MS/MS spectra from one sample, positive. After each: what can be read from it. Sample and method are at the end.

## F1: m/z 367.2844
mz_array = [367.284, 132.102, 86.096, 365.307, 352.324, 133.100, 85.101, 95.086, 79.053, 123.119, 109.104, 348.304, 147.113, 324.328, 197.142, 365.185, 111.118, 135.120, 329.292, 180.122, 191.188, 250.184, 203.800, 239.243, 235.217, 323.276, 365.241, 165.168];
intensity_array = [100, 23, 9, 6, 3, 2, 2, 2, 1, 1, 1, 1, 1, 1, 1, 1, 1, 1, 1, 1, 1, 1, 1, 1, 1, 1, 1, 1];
By mass alone: 86.096 C5H12N+, 85.101 C6H13+. Commonly read as 86.096 (leucine or isoleucine immonium), though other structures fit. No formula scored well. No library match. RT = 10.3 min

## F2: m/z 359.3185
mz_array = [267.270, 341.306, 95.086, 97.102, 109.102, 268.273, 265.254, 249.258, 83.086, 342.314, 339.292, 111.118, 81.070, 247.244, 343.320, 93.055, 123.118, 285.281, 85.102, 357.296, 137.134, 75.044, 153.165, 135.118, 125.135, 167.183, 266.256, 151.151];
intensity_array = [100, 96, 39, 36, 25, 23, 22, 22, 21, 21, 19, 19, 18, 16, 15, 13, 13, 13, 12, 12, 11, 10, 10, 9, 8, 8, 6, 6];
ion = ["C18H35O+ loss of C3H8O3", "C21H41O3+ loss of H2O", "C7H11+", "C7H13+", "C8H13+", "", "C18H33O+ loss of C3H10O3", "C18H33+", "C6H11+", "", "", "C8H15+", "C6H9+", "C18H31+", "", "C3H9O3+", "C9H15+", "C18H37O2+ loss of C3H6O2", "C6H13+", "", "C10H17+", "C3H7O2+", "C11H21+", "C10H15+", "C9H17+", "", "", "C11H19+"]
Probably MG 18:0, C21H42O4, as [M+H]+. (p = 0.74). RT = 10.4 min

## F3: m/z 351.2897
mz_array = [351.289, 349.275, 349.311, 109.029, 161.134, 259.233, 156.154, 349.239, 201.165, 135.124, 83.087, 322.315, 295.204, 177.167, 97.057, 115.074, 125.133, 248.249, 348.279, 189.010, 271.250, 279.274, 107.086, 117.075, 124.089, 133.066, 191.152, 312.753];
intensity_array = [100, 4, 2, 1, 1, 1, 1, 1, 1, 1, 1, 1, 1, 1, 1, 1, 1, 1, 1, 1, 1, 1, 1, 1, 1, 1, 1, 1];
Composition C20H40NaO3+; not identified further. Another ion of the same compound would help confirm this. RT = 10.4 min

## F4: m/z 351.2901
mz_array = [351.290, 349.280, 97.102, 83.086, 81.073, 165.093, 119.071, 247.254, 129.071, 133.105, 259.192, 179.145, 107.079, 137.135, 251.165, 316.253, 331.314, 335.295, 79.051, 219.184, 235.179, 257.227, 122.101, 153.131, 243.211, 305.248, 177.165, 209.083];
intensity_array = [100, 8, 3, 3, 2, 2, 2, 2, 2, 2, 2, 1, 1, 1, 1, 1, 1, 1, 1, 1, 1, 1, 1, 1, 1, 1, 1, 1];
Composition C20H40NaO3+; not identified further. Another ion of the same compound would help confirm this. RT = 10.4 min

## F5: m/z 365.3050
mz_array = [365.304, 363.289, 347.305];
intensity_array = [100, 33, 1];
Composition C21H42NaO3+; not identified further. Another ion of the same compound would help confirm this. RT = 10.4 min

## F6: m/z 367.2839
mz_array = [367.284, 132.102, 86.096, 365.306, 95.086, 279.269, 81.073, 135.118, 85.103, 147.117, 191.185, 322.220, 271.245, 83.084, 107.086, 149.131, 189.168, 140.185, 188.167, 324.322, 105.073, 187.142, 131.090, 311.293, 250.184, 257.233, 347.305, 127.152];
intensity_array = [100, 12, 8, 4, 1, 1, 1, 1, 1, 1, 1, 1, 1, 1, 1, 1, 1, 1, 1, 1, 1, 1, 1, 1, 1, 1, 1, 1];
By mass alone: 86.096 C5H12N+, 85.103 C6H13+. Commonly read as 86.096 (leucine or isoleucine immonium), though other structures fit. No formula scored well. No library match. RT = 10.3 min

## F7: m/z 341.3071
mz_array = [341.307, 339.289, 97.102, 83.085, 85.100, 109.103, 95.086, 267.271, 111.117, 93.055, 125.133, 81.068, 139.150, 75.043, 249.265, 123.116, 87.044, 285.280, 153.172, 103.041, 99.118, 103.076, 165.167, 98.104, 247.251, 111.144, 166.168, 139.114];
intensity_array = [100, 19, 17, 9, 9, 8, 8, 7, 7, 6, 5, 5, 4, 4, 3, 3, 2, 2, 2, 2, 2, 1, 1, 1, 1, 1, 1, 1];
ion = ["C21H41O3+ precursor", "", "C7H13+", "C6H11+", "C6H13+", "C8H13+", "C7H11+", "C18H35O+ loss of C3H6O2", "C8H15+", "C3H9O3+", "C9H17+", "", "C10H19+", "C3H7O2+", "", "C9H15+", "C4H7O2+", "C18H37O2+ loss of C3H4O", "", "C4H7O3+", "C7H15+", "C5H11O2+", "", "", "", "", "", "C9H15O+"]
Composition C21H41O3+; not identified further. (p = 1.00). RT = 10.4 min

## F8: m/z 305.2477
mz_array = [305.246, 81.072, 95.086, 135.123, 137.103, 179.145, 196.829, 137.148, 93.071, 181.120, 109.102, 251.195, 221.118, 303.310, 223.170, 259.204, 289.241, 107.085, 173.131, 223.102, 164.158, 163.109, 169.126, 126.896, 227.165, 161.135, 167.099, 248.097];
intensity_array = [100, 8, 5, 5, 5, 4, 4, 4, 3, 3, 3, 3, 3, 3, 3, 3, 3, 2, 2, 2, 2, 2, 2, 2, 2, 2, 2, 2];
Tentative composition C20H33O2+. This scan alone may not settle the call. RT = 10.4 min

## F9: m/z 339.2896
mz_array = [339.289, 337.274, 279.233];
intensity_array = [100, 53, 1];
Tentative composition C21H39O3+. This scan alone may not settle the call. RT = 10.3 min

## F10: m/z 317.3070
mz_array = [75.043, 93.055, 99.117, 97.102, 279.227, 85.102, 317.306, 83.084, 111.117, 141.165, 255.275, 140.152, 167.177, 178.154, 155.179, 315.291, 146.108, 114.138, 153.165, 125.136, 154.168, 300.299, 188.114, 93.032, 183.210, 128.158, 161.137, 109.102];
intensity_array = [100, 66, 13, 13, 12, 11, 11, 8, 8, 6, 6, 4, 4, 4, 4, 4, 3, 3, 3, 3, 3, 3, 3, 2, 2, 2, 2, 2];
ion = ["C3H7O2+", "C3H9O3+", "C7H15+", "C7H13+", "", "C6H13+", "C19H41O3+ precursor", "C6H11+", "C8H15+", "C10H21+", "", "", "", "", "", "", "", "", "", "", "", "", "", "", "", "", "", ""]
Probably MG O-16:0, C19H40O3, as [M+H]+. (p = 0.90). RT = 10.3 min

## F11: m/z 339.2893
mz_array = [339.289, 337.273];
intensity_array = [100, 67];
Tentative composition C21H39O3+. This scan alone may not settle the call. RT = 10.3 min

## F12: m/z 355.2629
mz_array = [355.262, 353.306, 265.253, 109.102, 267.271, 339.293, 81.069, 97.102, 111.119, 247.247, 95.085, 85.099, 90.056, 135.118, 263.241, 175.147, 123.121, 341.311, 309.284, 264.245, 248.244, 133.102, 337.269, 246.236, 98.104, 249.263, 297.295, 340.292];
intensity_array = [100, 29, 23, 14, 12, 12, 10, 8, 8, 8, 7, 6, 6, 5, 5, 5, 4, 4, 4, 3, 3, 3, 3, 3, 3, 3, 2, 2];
ion = ["C22H36NaO2+ precursor", "", "", "C8H13+", "C18H35O+ loss of C4HNaO", "", "", "C7H13+", "C8H15+", "", "", "", "", "C10H15+", "C18H31O+ loss of C4H5NaO", "", "", "", "", "", "", "C10H13+", "", "", "", "", "", ""]
Composition C22H36NaO2+; not identified further. Another ion of the same compound would help confirm this. (p = 0.95). RT = 10.4 min

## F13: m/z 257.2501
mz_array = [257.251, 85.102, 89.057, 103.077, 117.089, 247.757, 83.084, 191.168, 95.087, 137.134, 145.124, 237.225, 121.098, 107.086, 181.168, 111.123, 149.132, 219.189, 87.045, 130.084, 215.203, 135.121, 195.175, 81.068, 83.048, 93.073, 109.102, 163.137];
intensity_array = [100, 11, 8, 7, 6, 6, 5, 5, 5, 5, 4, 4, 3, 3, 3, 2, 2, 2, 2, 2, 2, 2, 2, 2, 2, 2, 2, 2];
Composition C16H33O2+; not identified further. RT = 10.3 min

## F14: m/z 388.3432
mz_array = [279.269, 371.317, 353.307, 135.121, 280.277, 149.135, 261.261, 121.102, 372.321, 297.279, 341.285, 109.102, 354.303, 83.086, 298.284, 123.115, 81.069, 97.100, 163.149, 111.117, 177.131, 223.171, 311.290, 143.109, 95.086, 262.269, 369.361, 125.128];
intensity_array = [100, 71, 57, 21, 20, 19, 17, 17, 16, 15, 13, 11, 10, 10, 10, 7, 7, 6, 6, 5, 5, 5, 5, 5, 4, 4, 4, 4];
ion = ["C19H35O+", "C22H43O4+ loss of NH3", "C22H41O3+ loss of H2O + NH3", "", "", "C11H17+", "C19H33+", "C9H13+", "", "C19H37O2+ loss of C3H9NO2", "", "C8H13+", "C21H40NO3+ loss of CH6O", "C6H11+", "", "", "C6H9+", "C7H13+", "C12H19+", "C8H15+", "", "", "", "C8H15O2+", "C7H11+", "", "", ""]
A weak lead: MG 19:1, C22H42O4, [M+NH4]+. (p = 0.85). RT = 10.3 min

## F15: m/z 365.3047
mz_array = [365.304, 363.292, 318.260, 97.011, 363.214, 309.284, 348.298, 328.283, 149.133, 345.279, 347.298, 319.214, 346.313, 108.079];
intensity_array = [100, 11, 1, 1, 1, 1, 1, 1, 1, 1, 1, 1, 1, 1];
Composition C21H42NaO3+; not identified further. Another ion of the same compound would help confirm this. RT = 10.3 min

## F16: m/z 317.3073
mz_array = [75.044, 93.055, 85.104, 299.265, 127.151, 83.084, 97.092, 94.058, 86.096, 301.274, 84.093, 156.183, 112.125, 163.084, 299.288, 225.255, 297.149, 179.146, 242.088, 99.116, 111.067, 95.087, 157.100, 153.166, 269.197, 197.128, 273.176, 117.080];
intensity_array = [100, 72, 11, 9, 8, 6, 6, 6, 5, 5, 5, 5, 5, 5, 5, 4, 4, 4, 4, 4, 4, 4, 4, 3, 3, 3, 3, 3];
ion = ["C3H7O2+", "C3H9O3+", "C6H13+", "", "", "C6H11+", "", "", "", "C18H37O3+ loss of CH4", "", "", "", "", "", "", "", "", "", "C7H15+", "", "", "", "", "", "", "", ""]
Likely formula C19H40O3 ([M+H]+, ion C19H41O3+). (p = 0.86). RT = 10.4 min

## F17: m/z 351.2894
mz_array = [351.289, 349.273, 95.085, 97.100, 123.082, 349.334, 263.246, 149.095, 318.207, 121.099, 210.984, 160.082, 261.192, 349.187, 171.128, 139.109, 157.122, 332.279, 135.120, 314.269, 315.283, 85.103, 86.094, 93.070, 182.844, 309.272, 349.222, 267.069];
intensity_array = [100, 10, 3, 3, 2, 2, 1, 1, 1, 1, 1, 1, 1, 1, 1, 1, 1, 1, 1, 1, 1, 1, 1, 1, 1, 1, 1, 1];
Composition C20H40NaO3+; not identified further. Another ion of the same compound would help confirm this. RT = 10.4 min

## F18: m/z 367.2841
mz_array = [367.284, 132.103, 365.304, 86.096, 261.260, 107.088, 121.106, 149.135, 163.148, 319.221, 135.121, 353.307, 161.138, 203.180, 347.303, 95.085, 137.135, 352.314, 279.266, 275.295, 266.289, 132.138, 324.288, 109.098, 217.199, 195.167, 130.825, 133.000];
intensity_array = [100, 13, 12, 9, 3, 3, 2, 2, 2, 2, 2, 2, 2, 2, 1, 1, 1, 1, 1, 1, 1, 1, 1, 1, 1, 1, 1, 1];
By mass alone: 149.135 C11H17+, 137.135 C10H17+, 132.138 C7H18NO+, 107.088 C8H11+, 86.096 C5H12N+. Commonly read as 86.096 (leucine or isoleucine immonium), though other structures fit. No formula scored well. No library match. RT = 10.3 min

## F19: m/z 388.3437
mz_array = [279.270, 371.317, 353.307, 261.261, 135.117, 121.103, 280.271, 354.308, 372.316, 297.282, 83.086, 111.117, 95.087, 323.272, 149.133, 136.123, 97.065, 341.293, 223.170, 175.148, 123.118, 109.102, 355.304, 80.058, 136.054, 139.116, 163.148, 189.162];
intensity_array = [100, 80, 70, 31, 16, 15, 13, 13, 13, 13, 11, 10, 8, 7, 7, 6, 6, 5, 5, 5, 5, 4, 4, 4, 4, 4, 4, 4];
ion = ["C19H35O+", "C22H43O4+ loss of NH3", "C22H41O3+ loss of H2O + NH3", "C19H33+", "C10H15+", "C9H13+", "", "", "C21H42NO4+ loss of CH4", "C19H37O2+ loss of C3H9NO2", "C6H11+", "C8H15+", "C7H11+", "", "C11H17+", "", "C6H9O+", "", "", "C13H19+", "C9H15+", "C8H13+", "", "", "", "", "", ""]
A weak lead: MG 19:1, C22H42O4, [M+NH4]+. (p = 0.85). RT = 10.3 min

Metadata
Organism: Mus musculus
Acquired on: maXis
Preparation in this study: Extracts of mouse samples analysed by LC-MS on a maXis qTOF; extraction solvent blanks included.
Model: MUP-uPA
Genotype: Cd8a knockout
Title: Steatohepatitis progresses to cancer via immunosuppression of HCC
